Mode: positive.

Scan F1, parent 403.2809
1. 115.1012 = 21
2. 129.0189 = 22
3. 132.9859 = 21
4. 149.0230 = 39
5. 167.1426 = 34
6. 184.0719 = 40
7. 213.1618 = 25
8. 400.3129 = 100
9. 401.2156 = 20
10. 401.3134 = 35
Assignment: Not annotated. Observed at 10.3 min.

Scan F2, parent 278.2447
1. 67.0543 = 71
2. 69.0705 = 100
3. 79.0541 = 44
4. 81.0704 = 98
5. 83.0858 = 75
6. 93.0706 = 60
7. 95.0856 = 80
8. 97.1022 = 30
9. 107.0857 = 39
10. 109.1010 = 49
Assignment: Ion formula probably C16H33NNaO+. Another ion of the same compound would help confirm this. Observed at 10.3 min.

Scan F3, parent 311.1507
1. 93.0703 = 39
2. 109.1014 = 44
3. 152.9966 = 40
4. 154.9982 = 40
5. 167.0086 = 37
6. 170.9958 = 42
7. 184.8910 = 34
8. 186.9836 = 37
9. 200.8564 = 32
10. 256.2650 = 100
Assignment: Low-mass fragments fit 109.1014 C8H13+, 93.0703 C7H9+. Observed at 10.3 min.

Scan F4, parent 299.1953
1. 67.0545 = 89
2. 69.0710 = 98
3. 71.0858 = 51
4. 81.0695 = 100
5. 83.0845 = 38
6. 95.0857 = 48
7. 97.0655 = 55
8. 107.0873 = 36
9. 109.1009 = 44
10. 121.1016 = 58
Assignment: Low-mass fragments fit 81.0695 C6H9+, 69.0710 C5H9+, 67.0545 C5H7+. Tentative formulas, best first: C15H27N2O4+ (score 0.12, explains 64%). Observed at 10.3 min.

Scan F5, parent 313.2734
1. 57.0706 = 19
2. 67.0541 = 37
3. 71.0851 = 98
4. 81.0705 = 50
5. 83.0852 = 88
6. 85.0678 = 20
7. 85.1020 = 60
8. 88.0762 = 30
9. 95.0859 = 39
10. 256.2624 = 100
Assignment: Low-mass fragments fit 85.1020 C6H13+, 83.0852 C6H11+, 71.0851 C5H11+. Observed at 10.3 min.

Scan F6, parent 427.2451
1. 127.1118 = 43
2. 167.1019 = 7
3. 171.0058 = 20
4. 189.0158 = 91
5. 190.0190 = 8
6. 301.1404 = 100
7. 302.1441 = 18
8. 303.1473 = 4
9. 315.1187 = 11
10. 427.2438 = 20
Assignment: Likely formula C24H36O5 ([M+Na]+, ion C24H36NaO5+). Class: Benzene and substituted derivatives. Observed at 10.3 min.
Chance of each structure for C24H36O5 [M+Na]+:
- 2-O-octanoyl 1-O-octyl benzene-1,2-dicarboxylate, CCCCCCCCOC(=O)c1ccccc1C(=O)OC(=O)CCCCCCC: 11%
- CCCCC(CC)COC(=O)c1ccccc1C(=O)OCC(CC)CCC(C)=O (in silico): 6%
- other: 83%

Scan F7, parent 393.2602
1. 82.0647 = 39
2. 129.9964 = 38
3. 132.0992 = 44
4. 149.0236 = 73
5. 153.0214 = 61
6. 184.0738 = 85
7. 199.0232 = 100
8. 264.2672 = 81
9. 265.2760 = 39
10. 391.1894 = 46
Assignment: Unassigned. Observed at 10.3 min.

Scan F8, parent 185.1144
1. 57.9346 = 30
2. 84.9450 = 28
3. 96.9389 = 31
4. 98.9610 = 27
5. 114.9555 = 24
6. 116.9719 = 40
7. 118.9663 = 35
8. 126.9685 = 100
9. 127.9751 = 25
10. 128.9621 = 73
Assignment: Not annotated. Observed at 10.4 min.

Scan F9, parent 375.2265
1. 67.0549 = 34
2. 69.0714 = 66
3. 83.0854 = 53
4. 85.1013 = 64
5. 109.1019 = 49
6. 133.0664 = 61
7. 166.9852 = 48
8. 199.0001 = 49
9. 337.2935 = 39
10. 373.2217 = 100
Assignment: Low-mass fragments fit 109.1019 C8H13+, 85.1013 C6H13+, 83.0854 C6H11+. Observed at 10.4 min.

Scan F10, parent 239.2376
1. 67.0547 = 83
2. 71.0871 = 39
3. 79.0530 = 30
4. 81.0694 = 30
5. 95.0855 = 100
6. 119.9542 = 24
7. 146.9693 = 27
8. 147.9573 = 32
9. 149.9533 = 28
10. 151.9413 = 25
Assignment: Ion formula probably C16H31O+. Much of the strong signal is not assigned to this ion. Observed at 10.5 min.

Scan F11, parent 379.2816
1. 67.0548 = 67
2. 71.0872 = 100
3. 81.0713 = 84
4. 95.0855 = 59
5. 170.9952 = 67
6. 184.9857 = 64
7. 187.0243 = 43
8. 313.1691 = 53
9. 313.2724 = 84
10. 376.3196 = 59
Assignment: Low-mass fragments fit 95.0855 C7H11+, 67.0548 C5H7+. Observed at 10.5 min.

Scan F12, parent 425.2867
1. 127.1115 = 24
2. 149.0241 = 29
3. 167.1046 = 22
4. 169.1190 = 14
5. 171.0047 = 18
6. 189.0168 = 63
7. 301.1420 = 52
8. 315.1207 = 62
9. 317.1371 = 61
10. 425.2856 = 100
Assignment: Ion formula probably C22H42NaO6+. Another ion of the same compound would help confirm this. Observed at 10.5 min.

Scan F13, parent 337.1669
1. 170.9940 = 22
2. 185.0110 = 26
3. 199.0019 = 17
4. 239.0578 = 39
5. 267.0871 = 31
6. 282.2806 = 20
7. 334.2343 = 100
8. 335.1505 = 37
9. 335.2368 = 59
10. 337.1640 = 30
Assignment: Unknown. Observed at 10.5 min.

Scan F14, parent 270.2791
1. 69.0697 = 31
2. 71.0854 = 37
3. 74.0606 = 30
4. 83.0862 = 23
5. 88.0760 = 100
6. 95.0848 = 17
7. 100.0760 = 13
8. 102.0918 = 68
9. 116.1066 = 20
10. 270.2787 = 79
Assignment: [M+H]+ of C17H35NO; a weak lead is Heptadecanamide, CCCCCCCCCCCCCCCCC(N)=O or something close to it. Observed at 10.5 min.
Chance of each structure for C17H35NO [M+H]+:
- Heptadecanamide, CCCCCCCCCCCCCCCCC(N)=O: 53%
- other: 47%

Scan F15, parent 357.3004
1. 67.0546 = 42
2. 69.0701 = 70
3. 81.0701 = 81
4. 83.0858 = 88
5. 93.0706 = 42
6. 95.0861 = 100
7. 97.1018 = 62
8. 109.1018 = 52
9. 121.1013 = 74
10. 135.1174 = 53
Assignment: Tentatively the lipid MG 18:1 (C21H40O4, [M+H]+). Observed at 10.6 min.

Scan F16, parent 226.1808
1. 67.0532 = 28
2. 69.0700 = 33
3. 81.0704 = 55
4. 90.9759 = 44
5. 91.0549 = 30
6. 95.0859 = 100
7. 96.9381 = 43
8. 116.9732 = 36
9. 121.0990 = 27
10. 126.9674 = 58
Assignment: Ion formula probably C13H24NO2+. Much of the strong signal is not assigned to this ion. Observed at 10.6 min.

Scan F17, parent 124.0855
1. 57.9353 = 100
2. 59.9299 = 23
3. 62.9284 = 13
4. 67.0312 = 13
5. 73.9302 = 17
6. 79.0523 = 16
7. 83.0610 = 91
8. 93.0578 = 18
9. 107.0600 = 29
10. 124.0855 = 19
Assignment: Precursor loses NH3 to 107.0600. Low-mass fragments fit 107.0600 C6H7N2+. Observed at 10.7 min.

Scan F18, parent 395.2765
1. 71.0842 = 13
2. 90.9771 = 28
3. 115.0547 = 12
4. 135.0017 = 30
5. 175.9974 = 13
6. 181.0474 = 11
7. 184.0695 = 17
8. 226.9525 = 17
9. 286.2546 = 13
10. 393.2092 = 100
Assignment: Low-mass fragments fit 115.0547 C9H7+. Observed at 10.7 min.

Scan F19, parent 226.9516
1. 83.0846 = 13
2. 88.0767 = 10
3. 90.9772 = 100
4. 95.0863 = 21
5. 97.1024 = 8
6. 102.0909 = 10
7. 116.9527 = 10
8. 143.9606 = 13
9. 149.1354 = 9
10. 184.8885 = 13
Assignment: Not annotated. Observed at 10.8 min.

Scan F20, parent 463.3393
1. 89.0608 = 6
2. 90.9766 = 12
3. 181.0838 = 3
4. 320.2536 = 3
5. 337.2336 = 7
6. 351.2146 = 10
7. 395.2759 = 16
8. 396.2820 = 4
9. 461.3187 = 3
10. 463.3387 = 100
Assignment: Precursor loses C5H8 to 395.2759. Low-mass fragments fit 89.0608 C4H9O2+. Observed at 10.9 min.

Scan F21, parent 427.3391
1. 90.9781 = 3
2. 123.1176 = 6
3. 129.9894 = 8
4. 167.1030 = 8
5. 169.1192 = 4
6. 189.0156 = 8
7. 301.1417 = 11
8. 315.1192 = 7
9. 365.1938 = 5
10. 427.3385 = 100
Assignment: Low-mass fragments fit 123.1176 C9H15+. Observed at 10.9 min.

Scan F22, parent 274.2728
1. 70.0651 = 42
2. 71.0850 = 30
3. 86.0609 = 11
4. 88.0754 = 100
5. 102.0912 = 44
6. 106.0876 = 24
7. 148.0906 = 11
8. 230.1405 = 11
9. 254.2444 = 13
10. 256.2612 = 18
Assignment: Low-mass fragments fit 88.0754 C4H10NO+, 71.0850 C5H11+, 70.0651 C4H8N+. Tentative formulas, best first: C16H36NO2+ (score 0.63, explains 49%). The first would be C16H35NO2 as [M+H]+. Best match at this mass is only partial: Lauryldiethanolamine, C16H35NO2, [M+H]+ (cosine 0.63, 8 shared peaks). Observed at 11.0 min.

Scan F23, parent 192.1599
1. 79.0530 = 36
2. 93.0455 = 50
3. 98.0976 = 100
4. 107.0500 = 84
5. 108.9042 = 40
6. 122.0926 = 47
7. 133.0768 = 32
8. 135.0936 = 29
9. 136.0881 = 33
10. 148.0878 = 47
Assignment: [M+H]+ of C9H21NO3; best candidate, uncertain: Triisopropanolamine, CC(O)CN(CC(C)O)CC(C)O. Much of the strong signal is not assigned to this ion. Observed at 11.0 min.

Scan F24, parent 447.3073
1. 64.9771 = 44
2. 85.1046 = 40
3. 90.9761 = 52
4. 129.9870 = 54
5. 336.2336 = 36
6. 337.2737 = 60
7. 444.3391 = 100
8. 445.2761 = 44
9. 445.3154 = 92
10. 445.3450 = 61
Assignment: Unknown. Observed at 11.1 min.

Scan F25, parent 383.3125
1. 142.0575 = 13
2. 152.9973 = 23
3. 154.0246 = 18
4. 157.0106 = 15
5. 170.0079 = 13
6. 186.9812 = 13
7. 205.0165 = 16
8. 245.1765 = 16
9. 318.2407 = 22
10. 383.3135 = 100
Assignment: Ion formula probably C18H43N2O6+. Another ion of the same compound would help confirm this. Observed at 11.1 min.

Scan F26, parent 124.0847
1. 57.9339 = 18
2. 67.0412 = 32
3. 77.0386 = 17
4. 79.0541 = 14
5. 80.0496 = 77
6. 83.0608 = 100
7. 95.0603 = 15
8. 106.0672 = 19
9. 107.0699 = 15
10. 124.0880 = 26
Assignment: Unassigned. Observed at 11.1 min.

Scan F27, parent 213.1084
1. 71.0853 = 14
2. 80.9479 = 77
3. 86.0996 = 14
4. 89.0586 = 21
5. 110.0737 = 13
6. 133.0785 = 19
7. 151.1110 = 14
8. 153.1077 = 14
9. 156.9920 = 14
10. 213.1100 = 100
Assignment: Low-mass fragments fit 71.0853 C5H11+. Observed at 11.1 min.

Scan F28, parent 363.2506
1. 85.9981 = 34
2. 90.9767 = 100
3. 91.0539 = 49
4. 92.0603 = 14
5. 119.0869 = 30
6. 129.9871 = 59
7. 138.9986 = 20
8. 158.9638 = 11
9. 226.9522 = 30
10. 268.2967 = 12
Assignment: Ion formula probably C22H35O4+. The call may need more than this one scan. Much of the strong signal is not assigned to this ion. Observed at 11.1 min.

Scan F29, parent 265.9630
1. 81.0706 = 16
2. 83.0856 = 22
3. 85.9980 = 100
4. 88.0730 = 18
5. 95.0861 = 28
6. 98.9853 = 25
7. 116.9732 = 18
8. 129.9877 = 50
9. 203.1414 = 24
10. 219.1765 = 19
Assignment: Not annotated. Observed at 11.2 min.

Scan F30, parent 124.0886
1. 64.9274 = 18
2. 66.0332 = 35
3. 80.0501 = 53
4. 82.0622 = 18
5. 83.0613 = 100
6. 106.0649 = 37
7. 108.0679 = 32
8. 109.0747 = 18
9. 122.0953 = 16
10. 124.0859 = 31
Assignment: Ion formula probably C6H10N3+. Observed at 11.2 min.

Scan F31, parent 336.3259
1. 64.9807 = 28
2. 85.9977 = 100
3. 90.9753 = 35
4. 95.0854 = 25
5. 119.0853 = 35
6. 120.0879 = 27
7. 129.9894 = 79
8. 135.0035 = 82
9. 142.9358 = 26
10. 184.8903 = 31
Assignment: Low-mass fragments fit 119.0853 C9H11+, 95.0854 C7H11+. Observed at 11.2 min.

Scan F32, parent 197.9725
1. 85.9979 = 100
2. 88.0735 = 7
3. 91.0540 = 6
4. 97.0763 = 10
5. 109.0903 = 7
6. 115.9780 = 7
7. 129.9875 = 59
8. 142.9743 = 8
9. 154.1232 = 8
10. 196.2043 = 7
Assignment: Not annotated. Observed at 11.3 min.

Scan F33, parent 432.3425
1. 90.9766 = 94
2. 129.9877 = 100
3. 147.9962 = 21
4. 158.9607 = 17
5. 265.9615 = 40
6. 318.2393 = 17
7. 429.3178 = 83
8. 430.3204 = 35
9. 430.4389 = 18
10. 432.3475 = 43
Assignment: Unassigned. Observed at 11.3 min.

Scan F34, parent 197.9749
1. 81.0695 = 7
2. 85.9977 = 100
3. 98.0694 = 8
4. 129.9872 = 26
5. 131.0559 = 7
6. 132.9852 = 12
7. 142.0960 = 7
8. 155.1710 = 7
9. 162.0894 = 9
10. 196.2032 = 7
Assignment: Not annotated. Observed at 11.3 min.

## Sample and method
Source: Penicillium camemberti
Acquired on: impact
Study design: Cheese-rind fungi were grown alone as monocultures on cheese curd agar and profiled by MS2 metabolomics. The design compares the metabolite profiles of different fungal species and strains, with a methanol blank run alongside.
Treatment: monoculture (no partner)
Medium: cheese curd agar
Strain: SAM3
Project: Fungi IKproject pooledbiologicalreplicates MS2
MassIVE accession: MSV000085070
